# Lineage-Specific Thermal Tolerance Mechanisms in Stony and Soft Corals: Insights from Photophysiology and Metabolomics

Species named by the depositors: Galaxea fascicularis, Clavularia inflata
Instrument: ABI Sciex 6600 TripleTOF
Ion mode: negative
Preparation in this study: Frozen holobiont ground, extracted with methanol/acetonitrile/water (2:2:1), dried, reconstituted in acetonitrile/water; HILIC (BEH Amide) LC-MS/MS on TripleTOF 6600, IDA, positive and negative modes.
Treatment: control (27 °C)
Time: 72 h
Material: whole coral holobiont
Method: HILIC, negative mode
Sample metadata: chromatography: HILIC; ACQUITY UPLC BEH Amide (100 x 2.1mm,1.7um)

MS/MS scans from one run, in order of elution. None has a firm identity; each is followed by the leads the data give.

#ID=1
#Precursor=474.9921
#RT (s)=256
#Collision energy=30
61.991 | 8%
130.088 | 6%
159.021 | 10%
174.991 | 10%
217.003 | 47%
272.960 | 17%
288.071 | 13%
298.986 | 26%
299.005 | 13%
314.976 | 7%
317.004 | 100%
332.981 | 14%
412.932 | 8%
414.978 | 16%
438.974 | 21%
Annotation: Reads as inorganic or metal-containing ion. This scan alone may not settle the call. Confidence 0.77.

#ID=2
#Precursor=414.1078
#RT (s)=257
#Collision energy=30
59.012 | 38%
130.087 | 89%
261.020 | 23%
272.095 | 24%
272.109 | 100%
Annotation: Low-mass fragments fit 59.012 C2H3O2-. Tentative formulas, best first: C23H16N3O5- (score 0.12, explains 100%). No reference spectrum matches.

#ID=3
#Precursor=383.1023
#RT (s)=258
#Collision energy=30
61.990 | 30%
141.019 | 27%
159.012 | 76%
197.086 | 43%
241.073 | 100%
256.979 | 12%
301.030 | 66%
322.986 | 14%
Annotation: Tentative formulas, best first: C15H19N4O6S- (score 0.40, explains 82%). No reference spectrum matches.

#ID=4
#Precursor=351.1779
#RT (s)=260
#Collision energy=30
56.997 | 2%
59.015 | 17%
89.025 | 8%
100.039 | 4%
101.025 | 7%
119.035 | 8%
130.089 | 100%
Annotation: Ion formula probably C14H27N2O8-. Confidence 0.52.
Annotated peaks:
  m/z 59.015 C2H3O2-
  m/z 89.025 C3H5O3-
  m/z 101.025 C4H5O3-
  m/z 119.035 C4H7O4-
  m/z 130.089 C6H12NO2-

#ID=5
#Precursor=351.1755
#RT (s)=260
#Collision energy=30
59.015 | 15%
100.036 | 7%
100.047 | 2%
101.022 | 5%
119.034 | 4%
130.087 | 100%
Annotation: Ion formula probably C14H27N2O8-. Confidence 0.52.
Annotated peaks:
  m/z 59.015 C2H3O2-
  m/z 130.087 C6H12NO2-

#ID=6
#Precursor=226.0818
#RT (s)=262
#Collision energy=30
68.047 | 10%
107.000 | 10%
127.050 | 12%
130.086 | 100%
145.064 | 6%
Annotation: Tentative formulas, best first: C9H12N3O4- (score 0.20, explains 86%). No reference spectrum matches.

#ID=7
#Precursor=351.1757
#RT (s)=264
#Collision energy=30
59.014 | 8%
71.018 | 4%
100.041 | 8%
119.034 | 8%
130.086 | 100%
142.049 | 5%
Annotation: Ion formula probably C14H27N2O8-. Confidence 0.52.
Annotated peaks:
  m/z 59.014 C2H3O2-
  m/z 100.041 C4H6NO2-
  m/z 119.034 C4H7O4-
  m/z 130.086 C6H12NO2-
  m/z 142.049 C6H8NO3-

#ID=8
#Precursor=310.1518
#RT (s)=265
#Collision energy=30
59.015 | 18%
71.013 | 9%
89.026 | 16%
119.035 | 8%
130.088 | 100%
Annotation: Ion formula probably C12H24NO8-. Confidence 0.83.
Annotated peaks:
  m/z 59.015 C2H3O2-
  m/z 71.013 C3H3O2-
  m/z 119.035 C4H7O4-
  m/z 130.088 C6H12NO2-

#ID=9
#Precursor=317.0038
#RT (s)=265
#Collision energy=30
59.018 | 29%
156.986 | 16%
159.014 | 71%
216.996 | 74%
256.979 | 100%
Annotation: Tentative formulas, best first: C11H7F2N2O5S- (score 0.59, explains 100%); C11H4F3N2O6- (score 0.29, explains 100%). Top candidate: [M-H]- of C11H8F2N2O5S. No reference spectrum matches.

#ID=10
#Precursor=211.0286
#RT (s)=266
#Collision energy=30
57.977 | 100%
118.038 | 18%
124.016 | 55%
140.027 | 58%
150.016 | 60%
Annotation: C7H7N4O2S-; most likely C7H8N4O2S as [M-H]-. No structure assigned. This scan alone may not settle the call. Confidence 0.81.
Annotated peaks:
  m/z 57.977 CNS-
  m/z 124.016 C4H2N3O2- (C3H5NS lost)

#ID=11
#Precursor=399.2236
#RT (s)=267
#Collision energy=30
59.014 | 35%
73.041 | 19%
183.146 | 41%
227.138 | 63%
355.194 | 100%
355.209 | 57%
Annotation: C18H31N4O6-; most likely C18H32N4O6 as [M-H]-. No structure assigned. This scan alone may not settle the call. Confidence 0.91.
Annotated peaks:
  m/z 59.014 C2H3O2-
  m/z 73.041 C2H5N2O-

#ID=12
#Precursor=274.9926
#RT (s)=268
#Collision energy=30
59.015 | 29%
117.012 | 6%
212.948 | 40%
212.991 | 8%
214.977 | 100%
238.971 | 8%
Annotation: Reads as inorganic or metal-containing ion. Confidence 0.80.

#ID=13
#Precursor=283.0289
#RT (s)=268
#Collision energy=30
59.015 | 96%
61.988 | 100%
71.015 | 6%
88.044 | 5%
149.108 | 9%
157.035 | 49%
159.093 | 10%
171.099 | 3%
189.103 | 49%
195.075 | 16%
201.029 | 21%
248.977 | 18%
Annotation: Low-mass fragments fit 59.015 C2H3O2-. Tentative formulas, best first: C9H7N4O7- (score 0.08, explains 53%). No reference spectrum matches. The spectrum may be mixed.

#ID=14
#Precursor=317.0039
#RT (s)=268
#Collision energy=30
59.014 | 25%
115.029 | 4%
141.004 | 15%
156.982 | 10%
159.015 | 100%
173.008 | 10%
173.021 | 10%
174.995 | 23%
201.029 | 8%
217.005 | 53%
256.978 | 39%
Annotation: Tentative formulas, best first: C11H7F2N2O5S- (score 0.59, explains 100%); C11H4F3N2O6- (score 0.26, explains 100%). Top candidate: [M-H]- of C11H8F2N2O5S. Assuming C11H7F2N2O5S-: main product ions: 174.995 C5HF2N2O3-, 59.014 C2H3O2-. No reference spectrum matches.

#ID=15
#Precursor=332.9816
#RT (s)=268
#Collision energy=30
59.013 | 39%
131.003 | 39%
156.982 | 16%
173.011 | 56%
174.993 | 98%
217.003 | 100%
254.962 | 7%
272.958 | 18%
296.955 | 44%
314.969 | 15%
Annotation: Precursor loses H2O to 314.969. Low-mass fragments fit 59.013 C2H3O2-. No formula scored well. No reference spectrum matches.

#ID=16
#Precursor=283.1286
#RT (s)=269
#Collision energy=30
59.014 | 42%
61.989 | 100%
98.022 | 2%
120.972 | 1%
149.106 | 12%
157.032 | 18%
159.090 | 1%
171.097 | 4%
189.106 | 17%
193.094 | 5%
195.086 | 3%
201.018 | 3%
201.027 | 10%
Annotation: Low-mass fragments fit 59.014 C2H3O2-. Tentative formulas, best first: C13H19N2O5- (score 0.36, explains 55%). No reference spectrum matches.

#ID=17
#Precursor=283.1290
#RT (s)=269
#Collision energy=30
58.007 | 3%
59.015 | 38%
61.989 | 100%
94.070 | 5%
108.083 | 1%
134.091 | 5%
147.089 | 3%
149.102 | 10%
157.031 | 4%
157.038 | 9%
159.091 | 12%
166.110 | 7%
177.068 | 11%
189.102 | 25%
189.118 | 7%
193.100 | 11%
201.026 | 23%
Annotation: Tentative formulas, best first: C13H19N2O5- (score 0.58, explains 63%). Assuming C13H19N2O5-: peaks explained: 193.100 C10H13N2O2-, 189.102 C11H13N2O-, 59.015 C2H3O2-. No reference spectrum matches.

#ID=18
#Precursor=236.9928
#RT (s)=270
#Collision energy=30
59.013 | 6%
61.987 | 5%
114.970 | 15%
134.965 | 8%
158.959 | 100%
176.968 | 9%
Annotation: Reads as inorganic or metal-containing ion. Confidence 0.80.

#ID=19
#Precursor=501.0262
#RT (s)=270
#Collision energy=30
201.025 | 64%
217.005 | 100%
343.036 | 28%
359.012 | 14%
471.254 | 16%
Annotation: Tentative formulas, best first: C22H14O12P- (score 0.22, explains 87%). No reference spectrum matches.
